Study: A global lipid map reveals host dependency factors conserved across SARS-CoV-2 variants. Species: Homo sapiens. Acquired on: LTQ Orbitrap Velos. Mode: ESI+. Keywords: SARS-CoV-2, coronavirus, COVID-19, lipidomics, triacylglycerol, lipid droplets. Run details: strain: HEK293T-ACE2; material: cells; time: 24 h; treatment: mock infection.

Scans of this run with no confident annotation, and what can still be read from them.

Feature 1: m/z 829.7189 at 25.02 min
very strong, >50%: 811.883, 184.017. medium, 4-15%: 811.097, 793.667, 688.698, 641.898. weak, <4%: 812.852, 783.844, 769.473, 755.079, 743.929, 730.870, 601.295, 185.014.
Likely the lipid PE-Cer 46:1;O2 (C48H97N2O6P, [M+H]+). (p = 0.75).
Fragment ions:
688.698 = C46H90NO2+
184.017 = C7H7NO3P+

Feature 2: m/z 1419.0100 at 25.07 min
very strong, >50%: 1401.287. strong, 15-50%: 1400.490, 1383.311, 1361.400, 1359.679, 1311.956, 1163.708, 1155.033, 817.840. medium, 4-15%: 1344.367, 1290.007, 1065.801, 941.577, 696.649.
Best ion formula, uncertain: C77H146NO17P2+. Much of the strong signal is not assigned to this ion.

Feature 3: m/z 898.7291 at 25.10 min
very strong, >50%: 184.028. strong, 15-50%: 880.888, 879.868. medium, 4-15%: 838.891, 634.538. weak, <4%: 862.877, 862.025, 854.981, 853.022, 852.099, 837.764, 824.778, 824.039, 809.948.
Best ion formula, uncertain: C52H101NO8P+. This scan alone may not settle the call.

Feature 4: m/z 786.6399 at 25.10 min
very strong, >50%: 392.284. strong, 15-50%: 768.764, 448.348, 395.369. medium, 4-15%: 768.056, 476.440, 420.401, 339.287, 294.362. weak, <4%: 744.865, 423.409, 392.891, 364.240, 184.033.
Best ion formula, uncertain: C45H89NO7P+. (p = 0.68).
Fragment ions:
395.369 = C29H47+

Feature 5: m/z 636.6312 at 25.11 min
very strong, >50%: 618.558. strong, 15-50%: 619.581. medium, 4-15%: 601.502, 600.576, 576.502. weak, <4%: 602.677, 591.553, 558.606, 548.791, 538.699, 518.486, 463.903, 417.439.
Best ion formula, uncertain: C41H82NO3+. This scan alone may not settle the call. Much of the strong signal is not assigned to this ion.

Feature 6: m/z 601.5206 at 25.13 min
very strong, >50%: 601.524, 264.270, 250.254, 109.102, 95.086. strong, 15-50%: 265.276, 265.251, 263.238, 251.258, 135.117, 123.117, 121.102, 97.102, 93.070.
C39H69O4+; most likely C39H70O5 as [M+H-H2O]+. No structure assigned. Likely class: Glycerolipids. (p = 0.89).
Fragment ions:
601.524 = C39H69O4+ precursor
263.238 = C18H31O+
135.117 = C10H15+
123.117 = C9H15+
121.102 = C9H13+
109.102 = C8H13+
97.102 = C7H13+
95.086 = C7H11+
93.070 = C7H9+

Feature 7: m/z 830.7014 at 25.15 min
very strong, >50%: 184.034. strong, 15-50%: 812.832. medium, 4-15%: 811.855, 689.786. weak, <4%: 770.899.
Best ion formula, uncertain: C48H97NO7P+. This scan alone may not settle the call. Much of the strong signal is not assigned to this ion.

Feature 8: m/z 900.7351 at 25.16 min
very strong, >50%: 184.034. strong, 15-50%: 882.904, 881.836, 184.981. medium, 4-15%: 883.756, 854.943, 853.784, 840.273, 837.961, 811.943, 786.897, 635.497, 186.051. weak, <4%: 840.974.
Best ion formula, uncertain: C52H101NO8P+. The selected precursor is its M+2 isotope peak.

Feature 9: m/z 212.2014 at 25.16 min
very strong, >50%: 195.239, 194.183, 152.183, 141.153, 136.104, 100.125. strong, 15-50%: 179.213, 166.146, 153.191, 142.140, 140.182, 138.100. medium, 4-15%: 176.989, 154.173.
Best ion formula, uncertain: C13H26NO+. Much of the strong signal is not assigned to this ion.

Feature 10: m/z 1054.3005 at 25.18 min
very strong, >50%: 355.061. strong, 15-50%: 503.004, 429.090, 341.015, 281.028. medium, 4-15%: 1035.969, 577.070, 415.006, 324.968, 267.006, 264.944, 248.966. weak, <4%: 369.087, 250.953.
Likely siloxane background ion. This scan alone may not settle the call. (p = 0.93)

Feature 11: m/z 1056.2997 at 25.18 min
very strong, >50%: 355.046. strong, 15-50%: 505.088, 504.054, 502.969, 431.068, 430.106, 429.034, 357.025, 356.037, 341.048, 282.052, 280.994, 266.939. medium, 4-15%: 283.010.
Likely siloxane background ion. This scan alone may not settle the call. (p = 0.93)

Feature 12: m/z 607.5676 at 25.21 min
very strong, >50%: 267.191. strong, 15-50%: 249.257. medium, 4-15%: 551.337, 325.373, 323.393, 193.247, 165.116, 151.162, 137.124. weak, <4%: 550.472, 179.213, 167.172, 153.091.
The ion is C39H75O4+. This scan alone may not settle the call. Much of the strong signal is not assigned to this ion.

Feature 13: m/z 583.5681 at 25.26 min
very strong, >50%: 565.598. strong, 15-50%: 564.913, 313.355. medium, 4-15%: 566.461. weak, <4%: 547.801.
The ion is C37H75O4+. This scan alone may not settle the call. Much of the strong signal is not assigned to this ion.

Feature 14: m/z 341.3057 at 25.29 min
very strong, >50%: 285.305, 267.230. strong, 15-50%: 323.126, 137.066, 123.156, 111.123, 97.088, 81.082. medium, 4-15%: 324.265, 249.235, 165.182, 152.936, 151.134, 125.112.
Best ion formula, uncertain: C21H41O3+. This scan alone may not settle the call. Much of the strong signal is not assigned to this ion.

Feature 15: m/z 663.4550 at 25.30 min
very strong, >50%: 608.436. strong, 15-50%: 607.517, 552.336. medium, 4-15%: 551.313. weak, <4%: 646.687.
Likely Tris(2,4-di-tert-butylphenyl)phosphate, CC(C)(C)c1ccc(OP(=O)(Oc2ccc(C(C)(C)C)cc2C(C)(C)C)Oc2ccc(C(C)(C)C)cc2C(C)(C)C)c(C(C)(C)C)c1 (C42H63O4P, [M+H]+). Likely class: Organic phosphoric acids and derivatives. This scan alone may not settle the call. (p = 0.77).
Candidates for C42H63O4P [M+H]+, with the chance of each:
Tris(2,4-di-tert-butylphenyl)phosphate, CC(C)(C)c1ccc(OP(=O)(Oc2ccc(C(C)(C)C)cc2C(C)(C)C)Oc2ccc(C(C)(C)C)cc2C(C)(C)C)c(C(C)(C)C)c1: 0.77
none of these: 0.23
Fragment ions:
608.436 = C39H61O3P+•
552.336 = C34H49O4P+•
